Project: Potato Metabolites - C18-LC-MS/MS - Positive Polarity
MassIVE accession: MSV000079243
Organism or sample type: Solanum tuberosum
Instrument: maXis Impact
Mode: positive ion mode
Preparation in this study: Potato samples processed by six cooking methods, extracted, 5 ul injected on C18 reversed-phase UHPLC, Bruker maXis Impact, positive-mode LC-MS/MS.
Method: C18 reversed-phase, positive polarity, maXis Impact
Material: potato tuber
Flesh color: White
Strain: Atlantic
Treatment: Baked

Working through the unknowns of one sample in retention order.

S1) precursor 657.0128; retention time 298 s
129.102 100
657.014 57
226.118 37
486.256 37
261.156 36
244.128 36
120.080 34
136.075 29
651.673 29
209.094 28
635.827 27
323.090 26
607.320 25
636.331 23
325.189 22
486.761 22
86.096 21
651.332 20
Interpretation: Low-mass fragments fit 86.096 C5H12N+. Formula: undetermined. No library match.

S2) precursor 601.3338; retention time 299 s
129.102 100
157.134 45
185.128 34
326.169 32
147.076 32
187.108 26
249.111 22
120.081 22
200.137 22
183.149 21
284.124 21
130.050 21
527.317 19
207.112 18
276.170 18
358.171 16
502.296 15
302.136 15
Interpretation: Low-mass fragments fit 147.076 C5H11N2O3+, 130.050 C5H8NO3+. Formula: undetermined. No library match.

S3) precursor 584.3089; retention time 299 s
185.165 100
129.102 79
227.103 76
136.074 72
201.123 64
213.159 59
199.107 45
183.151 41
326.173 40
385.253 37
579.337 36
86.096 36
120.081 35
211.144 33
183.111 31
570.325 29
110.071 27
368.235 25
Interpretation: Low-mass fragments fit 86.096 C5H12N+. Formula: undetermined. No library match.
